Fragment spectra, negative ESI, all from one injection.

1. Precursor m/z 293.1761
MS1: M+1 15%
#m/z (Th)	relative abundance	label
293.1793	0.32
274.8812	0.29
249.1860	0.10	C16H25O2- (loss of CO2)
245.7987	0.07
236.1053	1.00	C13H16O4-•
230.1531	0.06
221.1543	0.97	C14H21O2- (loss of C3H4O2)
220.1467	0.27	C14H20O2-•
193.1594	0.16	C13H21O- (loss of C4H4O3)
161.8963	0.06
52.0304	0.05
Tentatively CC(C)(C)C1=CC(O)(CCC(=O)O)C=C(C(C)(C)C)C1=O or a related isomer (C17H26O4, [M-H]-). Confidence 0.51. RT = 14.7 min Energy setting: 30.
Candidates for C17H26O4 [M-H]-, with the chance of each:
  33% CC(C)(C)C1=CC(O)(CCC(=O)O)C=C(C(C)(C)C)C1=O
  10% 2-(3,5-ditert-butyl-4-hydroxyphenoxy)propanoic acid, CC(Oc1cc(C(C)(C)C)c(O)c(C(C)(C)C)c1)C(=O)O
  57% something else

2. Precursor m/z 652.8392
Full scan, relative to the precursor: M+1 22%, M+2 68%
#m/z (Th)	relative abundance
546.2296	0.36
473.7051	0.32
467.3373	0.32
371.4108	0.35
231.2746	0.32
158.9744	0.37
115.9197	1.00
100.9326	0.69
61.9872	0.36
Reads as inorganic or metal-containing ion. Confidence 0.65. RT = 14.7 min Energy setting: 30.

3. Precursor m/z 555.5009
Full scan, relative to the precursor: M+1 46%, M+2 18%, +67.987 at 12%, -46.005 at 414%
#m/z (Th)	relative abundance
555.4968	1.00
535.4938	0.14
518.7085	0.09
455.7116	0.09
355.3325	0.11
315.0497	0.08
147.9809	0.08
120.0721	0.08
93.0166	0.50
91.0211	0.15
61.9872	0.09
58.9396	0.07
Best ion formula, uncertain: C34H67O5-. Another ion of the same compound would help confirm this. RT = 14.7 min Energy setting: 30.

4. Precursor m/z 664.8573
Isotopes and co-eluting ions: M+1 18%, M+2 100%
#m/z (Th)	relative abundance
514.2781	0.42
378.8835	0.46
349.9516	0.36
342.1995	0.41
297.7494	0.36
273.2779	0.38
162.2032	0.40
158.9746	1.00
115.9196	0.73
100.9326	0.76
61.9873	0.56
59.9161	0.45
Reads as inorganic or metal-containing ion. Confidence 0.65. RT = 14.7 min Energy setting: 30.

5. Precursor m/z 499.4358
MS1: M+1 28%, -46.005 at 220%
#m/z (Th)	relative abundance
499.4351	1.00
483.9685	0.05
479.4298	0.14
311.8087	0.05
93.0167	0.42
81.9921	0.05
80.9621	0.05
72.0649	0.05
Best ion formula, uncertain: C30H59O5-. Another ion of the same compound would help confirm this. RT = 14.7 min Energy setting: 30.

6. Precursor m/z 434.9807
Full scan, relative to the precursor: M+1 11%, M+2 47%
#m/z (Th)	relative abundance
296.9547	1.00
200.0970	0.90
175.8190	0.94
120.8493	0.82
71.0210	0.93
Reads as inorganic or metal-containing ion. Confidence 0.65. RT = 14.7 min Energy setting: 30.

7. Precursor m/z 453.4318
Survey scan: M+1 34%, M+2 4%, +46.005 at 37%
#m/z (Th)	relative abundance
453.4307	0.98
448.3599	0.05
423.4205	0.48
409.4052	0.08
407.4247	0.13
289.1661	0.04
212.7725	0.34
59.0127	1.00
Composition C29H57O3-; not identified further. RT = 14.7 min Energy setting: 30.

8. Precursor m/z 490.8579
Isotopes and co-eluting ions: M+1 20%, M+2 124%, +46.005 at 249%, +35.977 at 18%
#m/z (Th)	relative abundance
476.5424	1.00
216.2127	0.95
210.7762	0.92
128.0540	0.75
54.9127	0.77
Reads as inorganic or metal-containing ion. Confidence 0.65. RT = 14.7 min Energy setting: 30.

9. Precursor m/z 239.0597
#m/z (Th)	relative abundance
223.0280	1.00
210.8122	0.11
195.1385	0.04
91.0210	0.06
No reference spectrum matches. Formula candidates: C8H15O6S- 0.48. RT = 14.7 min Energy setting: 30.

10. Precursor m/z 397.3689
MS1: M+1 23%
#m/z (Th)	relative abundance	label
397.3695	0.97	C25H49O3- precursor
385.9373	0.09
376.8290	0.11
351.3627	0.12	C24H47O- (loss of CH2O2)
139.8802	0.09
134.8768	0.10
133.1684	0.09
91.8800	0.10
75.0823	0.08	C4H11O-
59.0128	1.00	C2H3O2-
Best ion formula, uncertain: C25H49O3-. Confidence 0.76. RT = 14.7 min Energy setting: 30.

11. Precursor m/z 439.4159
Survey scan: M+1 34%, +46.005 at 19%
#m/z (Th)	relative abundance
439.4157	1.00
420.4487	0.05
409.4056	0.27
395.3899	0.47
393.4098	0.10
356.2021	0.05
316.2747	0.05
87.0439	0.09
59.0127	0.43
Composition C28H55O3-; not identified further. RT = 14.8 min Energy setting: 30.

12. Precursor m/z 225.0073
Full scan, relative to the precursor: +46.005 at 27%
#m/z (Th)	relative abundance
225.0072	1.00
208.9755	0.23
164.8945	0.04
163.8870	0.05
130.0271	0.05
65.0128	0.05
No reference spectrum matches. Formula candidates: C6H9O7S- 0.53. If right, neutral C6H10O7S, [M-H]-. RT = 14.8 min Energy setting: 30.

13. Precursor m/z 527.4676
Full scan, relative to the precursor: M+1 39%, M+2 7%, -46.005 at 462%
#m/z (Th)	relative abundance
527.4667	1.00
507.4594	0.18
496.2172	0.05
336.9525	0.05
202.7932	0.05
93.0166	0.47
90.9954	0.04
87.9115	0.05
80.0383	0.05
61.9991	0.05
Best ion formula, uncertain: C32H63O5-. Another ion of the same compound would help confirm this. RT = 14.8 min Energy setting: 30.

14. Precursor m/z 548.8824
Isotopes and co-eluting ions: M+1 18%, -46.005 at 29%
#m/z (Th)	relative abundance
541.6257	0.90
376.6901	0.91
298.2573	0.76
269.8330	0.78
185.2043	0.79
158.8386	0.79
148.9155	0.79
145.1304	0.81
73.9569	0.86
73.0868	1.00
Reads as inorganic or metal-containing ion. Confidence 0.65. RT = 14.8 min Energy setting: 30.

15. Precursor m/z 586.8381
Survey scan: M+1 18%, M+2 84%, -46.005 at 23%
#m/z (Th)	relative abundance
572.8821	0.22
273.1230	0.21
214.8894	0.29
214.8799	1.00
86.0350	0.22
Reads as inorganic or metal-containing ion. Confidence 0.65. RT = 14.8 min Energy setting: 30.

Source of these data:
MS platform: Thermo Q Exactive HF-X Orbitrap
Sample: run type: pooled QC; method: reversed phase C30, polarity switching; sample source: Plasma VLDL Fraction; material: Blood (plasma); sec fraction: QC Pool; chromatography: Reversed phase; Thermo Accucore C30 (150 x 2.1 mm, 2.6 µm)
Dataset: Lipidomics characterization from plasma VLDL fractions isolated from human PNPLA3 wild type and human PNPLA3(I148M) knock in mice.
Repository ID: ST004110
